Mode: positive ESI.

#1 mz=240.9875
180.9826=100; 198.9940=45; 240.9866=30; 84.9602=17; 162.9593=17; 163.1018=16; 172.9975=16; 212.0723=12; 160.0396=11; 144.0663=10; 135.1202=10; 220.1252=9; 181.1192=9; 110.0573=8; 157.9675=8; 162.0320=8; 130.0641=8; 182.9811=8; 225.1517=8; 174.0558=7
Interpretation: Reads as inorganic or metal-containing ion. A better scan would help confirm this. It comes off at 160 s.

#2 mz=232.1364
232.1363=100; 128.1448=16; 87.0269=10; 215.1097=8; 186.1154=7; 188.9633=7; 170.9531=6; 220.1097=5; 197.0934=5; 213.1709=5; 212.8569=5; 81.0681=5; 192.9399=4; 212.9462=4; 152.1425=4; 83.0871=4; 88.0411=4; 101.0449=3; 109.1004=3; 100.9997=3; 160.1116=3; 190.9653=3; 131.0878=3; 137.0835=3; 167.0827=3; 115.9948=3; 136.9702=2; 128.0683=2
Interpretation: Ion formula probably C11H22NO2S+. This spectrum alone may not be enough to confirm it. It comes off at 157 s.

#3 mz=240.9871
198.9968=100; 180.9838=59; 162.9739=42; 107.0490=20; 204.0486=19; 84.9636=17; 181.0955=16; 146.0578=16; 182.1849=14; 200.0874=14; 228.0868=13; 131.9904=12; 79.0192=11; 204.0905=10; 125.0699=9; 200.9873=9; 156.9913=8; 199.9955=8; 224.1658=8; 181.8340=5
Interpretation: Reads as inorganic or metal-containing ion. A better scan would help confirm this. It comes off at 162 s.

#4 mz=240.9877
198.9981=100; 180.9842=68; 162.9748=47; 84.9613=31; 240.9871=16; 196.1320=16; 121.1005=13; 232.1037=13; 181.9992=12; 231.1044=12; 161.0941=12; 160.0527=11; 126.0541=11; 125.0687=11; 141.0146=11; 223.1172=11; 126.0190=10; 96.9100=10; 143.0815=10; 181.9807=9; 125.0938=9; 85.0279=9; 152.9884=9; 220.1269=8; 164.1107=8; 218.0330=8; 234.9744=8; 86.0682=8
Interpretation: Ion formula probably C7H7FN2NaOS2+. It comes off at 153 s.

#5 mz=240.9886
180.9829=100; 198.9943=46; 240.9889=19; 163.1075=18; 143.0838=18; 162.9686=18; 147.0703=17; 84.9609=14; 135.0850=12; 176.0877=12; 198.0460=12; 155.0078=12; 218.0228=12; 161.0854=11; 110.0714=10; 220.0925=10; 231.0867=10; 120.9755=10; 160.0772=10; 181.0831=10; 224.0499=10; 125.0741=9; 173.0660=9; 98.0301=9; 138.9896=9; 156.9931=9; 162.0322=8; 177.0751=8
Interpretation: Reads as inorganic or metal-containing ion. A better scan would help confirm this. It comes off at 156 s.

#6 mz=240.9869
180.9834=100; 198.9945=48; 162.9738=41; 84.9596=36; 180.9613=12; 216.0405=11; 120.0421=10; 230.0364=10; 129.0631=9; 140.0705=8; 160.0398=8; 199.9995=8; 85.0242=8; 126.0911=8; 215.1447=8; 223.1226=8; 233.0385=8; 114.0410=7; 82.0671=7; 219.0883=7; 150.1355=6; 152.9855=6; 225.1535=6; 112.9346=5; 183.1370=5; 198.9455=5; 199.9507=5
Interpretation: Reads as inorganic or metal-containing ion. It comes off at 161 s.

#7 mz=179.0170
101.0023=100 <C2H6NaOS+>; 119.0489=30; 134.9551=11 <CH4NaO2S2+>; 153.9597=7; 152.9490=6; 121.0661=5; 126.9991=5; 135.9600=5; 137.0517=5; 163.1006=5; 121.0861=5; 132.1018=5; 150.0283=4
Interpretation: Ion formula probably C4H12NaO2S2+. A better scan would help confirm this. It comes off at 158 s.

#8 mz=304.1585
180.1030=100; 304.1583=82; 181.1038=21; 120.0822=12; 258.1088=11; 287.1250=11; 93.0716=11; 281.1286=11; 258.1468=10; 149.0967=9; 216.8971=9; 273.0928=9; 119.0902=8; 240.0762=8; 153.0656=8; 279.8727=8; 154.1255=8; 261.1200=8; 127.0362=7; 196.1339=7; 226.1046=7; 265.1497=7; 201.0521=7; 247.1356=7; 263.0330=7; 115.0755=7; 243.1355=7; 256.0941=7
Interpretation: Fragments with one fitting formula: 115.0755 C6H11O2+. Formula: undetermined. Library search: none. It comes off at 156 s.

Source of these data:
Sample origin: Mus musculus
Instrument: maXis
Title: CalTech murine model autism study
